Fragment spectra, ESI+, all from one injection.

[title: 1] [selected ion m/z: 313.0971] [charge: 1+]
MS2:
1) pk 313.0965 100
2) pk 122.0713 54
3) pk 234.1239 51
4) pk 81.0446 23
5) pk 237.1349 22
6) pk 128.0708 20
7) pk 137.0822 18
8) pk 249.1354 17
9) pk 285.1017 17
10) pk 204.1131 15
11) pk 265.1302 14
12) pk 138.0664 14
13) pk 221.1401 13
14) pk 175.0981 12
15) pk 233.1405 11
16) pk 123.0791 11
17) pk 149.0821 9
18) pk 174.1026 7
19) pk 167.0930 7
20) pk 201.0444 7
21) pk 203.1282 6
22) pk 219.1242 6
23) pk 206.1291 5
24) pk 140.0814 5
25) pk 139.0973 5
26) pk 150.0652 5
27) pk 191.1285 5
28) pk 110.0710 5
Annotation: Mass differences fit CO to 285.1017, SO3 to 233.1405. Low-mass fragments fit 174.1026 C10H12N3+, 167.0930 C7H11N4O+, 149.0821 C7H9N4+, 140.0814 C6H10N3O+, 139.0973 C6H11N4+, 138.0664 C6H8N3O+, 137.0822 C6H9N4+, 128.0708 C6H10NO2+, 122.0713 C6H8N3+, 110.0710 C5H8N3+, 81.0446 C4H5N2+. Elutes at 1.7 min.

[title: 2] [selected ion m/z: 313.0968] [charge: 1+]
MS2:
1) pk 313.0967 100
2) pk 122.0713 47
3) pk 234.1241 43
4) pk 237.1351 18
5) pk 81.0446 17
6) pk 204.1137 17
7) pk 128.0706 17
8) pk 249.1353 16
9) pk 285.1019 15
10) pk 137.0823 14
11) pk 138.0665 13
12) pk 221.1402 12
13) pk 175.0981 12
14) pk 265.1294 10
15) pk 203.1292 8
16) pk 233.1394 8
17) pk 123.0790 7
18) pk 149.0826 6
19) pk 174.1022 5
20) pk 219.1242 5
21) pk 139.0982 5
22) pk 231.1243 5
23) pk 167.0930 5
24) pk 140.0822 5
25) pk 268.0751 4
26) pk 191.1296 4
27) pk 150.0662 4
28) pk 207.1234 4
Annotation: Mass differences fit CO to 285.1019, SO3 to 233.1394. Tentative formulas, best first: C12H17N4O4S+ (100% of fragment height). If right, neutral C12H16N4O4S, [M+H]+. Under C12H17N4O4S+: main product ions: 285.1019 C11H17N4O3S+, 268.0751 C11H14N3O3S+, 265.1294 C12H17N4O3+, 249.1353 C12H17N4O2+, 237.1351 C11H17N4O2+, 234.1241 C12H16N3O2+, 233.1394 C12H17N4O+, 231.1243 C12H15N4O+, 221.1402 C11H17N4O+, 219.1242 C11H15N4O+, 207.1234 C10H15N4O+, 204.1137 C11H14N3O+, 203.1292 C11H15N4+, 191.1296 C10H15N4+, 175.0981 C9H11N4+, 174.1022 C10H12N3+, 167.0930 C7H11N4O+, 150.0662 C7H8N3O+, 149.0826 C7H9N4+, 140.0822 C6H10N3O+, 139.0982 C6H11N4+, 138.0665 C6H8N3O+, 137.0823 C6H9N4+, 128.0706 C6H10NO2+, 122.0713 C6H8N3+, 81.0446 C4H5N2+. Elutes at 1.8 min.

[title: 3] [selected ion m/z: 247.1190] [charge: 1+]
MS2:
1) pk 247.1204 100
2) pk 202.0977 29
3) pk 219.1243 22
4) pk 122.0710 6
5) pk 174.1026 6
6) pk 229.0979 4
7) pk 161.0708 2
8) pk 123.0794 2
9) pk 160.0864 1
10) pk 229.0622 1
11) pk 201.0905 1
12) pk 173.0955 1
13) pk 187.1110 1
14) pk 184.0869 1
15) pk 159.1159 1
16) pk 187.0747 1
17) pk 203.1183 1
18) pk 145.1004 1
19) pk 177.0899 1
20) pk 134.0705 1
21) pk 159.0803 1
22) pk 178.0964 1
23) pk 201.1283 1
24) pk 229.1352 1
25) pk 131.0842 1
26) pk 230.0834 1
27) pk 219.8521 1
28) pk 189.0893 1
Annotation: Mass differences fit CO to 219.1243, CH3NO to 202.0977. Tentative formulas, best first: C12H15N4O2+ (75% of fragment height). Under C12H15N4O2+: peaks explained: 219.1243 C11H15N4O+, 202.0977 C11H12N3O+, 174.1026 C10H12N3+, 161.0708 C9H9N2O+, 160.0864 C9H10N3+, 122.0710 C6H8N3+. Elutes at 1.8 min.

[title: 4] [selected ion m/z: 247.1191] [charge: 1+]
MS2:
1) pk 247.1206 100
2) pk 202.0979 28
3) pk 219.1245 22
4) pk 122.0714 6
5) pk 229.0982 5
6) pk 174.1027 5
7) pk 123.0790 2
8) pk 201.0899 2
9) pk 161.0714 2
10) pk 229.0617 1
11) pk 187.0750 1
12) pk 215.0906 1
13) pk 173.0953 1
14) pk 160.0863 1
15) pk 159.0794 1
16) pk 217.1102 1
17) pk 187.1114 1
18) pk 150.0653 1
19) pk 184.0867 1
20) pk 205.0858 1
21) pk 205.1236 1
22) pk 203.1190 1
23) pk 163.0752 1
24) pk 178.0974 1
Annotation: Mass differences fit CO to 219.1245, CH3NO to 202.0979. Tentative formulas, best first: C12H15N4O2+ (69% of fragment height). Under C12H15N4O2+: fragments: 219.1245 C11H15N4O+, 202.0979 C11H12N3O+, 174.1027 C10H12N3+, 161.0714 C9H9N2O+, 160.0863 C9H10N3+, 122.0714 C6H8N3+. Elutes at 1.9 min.

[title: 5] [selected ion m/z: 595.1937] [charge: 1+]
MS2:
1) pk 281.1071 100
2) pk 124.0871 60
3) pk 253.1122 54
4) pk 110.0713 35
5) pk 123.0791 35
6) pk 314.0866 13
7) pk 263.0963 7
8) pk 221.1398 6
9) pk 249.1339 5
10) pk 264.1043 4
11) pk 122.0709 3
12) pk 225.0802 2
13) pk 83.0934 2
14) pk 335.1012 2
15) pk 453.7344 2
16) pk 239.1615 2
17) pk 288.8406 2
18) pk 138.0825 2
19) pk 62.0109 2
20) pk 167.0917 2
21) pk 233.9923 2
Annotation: Low-mass fragments fit 124.0871 C6H10N3+, 110.0713 C5H8N3+. Often a marker: 110.0713 (histidine immonium); isomers are possible. Elutes at 1.9 min.

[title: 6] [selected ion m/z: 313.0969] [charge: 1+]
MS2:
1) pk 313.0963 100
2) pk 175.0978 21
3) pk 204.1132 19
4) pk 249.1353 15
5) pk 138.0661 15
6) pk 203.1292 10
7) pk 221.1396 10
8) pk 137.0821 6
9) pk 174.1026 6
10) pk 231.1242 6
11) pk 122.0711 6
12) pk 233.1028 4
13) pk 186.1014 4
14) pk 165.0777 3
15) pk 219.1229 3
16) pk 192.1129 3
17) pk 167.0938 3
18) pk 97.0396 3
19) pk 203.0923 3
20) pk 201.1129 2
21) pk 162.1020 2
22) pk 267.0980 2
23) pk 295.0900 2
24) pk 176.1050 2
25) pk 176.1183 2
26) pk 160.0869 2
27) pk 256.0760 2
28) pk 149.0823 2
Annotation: Tentative formulas, best first: C12H17N4O4S+ (89% of fragment height). If right, neutral C12H16N4O4S, [M+H]+. Under C12H17N4O4S+: assigned ions: 249.1353 C12H17N4O2+, 233.1028 C11H13N4O2+, 231.1242 C12H15N4O+, 221.1396 C11H17N4O+, 219.1229 C11H15N4O+, 204.1132 C11H14N3O+, 203.1292 C11H15N4+, 203.0923 C10H11N4O+, 192.1129 C10H14N3O+, 176.1183 C10H14N3+, 175.0978 C9H11N4+, 174.1026 C10H12N3+, 165.0777 C7H9N4O+, 162.1020 C9H12N3+, 160.0869 C9H10N3+, 149.0823 C7H9N4+, 138.0661 C6H8N3O+, 137.0821 C6H9N4+, 122.0711 C6H8N3+, 97.0396 C4H5N2O+. Elutes at 2.0 min.

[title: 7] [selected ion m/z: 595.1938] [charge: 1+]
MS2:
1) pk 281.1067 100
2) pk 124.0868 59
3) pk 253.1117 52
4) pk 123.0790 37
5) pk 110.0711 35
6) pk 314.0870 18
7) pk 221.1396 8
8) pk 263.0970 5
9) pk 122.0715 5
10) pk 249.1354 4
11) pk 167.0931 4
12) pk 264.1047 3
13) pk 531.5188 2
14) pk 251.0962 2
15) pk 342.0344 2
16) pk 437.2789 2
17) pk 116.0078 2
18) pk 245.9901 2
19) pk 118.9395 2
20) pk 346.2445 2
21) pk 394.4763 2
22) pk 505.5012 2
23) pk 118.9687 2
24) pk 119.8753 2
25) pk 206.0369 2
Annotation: Low-mass fragments fit 124.0868 C6H10N3+, 110.0711 C5H8N3+. Often a marker: 110.0711 (histidine immonium); isomers are possible. Elutes at 2.0 min.

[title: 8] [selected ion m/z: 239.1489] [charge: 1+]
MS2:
1) pk 89.0595 100 (C4H9O2+)
2) pk 133.0860 32 (C6H13O3+)
3) pk 107.0700 9 (C4H11O3+)
4) pk 221.0953 8
5) pk 193.0975 6
6) pk 211.1121 5
7) pk 221.1299 5
8) pk 224.0836 4
9) pk 211.0754 4
10) pk 193.1338 3
11) pk 183.1167 3
12) pk 207.0800 3
13) pk 179.0697 3
14) pk 179.1069 3
15) pk 151.0964 3
16) pk 183.0820 3
17) pk 161.0960 3
18) pk 197.0959 2
19) pk 195.0775 2
20) pk 194.0827 2
21) pk 161.0594 2
22) pk 87.0442 2
23) pk 87.0822 2
24) pk 99.9801 2
25) pk 151.0767 2
26) pk 73.0645 2
27) pk 152.8293 2
28) pk 76.9204 2
Annotation: [M+H]+ of C10H22O6; a weak lead is pentaethylene glycol, OCCOCCOCCOCCOCCO or something close to it. Likely class: Organooxygen compounds. Estimated probability 0.58. Elutes at 2.0 min.
Structure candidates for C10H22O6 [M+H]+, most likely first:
pentaethylene glycol, OCCOCCOCCOCCOCCO (0.48)
not listed (0.52)

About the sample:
Source given for the study: environmental samples
Instrument: Q Exactive
Preparation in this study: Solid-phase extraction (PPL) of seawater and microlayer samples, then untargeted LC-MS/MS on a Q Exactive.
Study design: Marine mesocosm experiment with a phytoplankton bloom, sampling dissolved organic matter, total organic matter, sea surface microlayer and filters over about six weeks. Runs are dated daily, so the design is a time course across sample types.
Setting: seaspray mesocosm
Material: total organic matter
Extract: solid-phase extraction (PPL)
Title: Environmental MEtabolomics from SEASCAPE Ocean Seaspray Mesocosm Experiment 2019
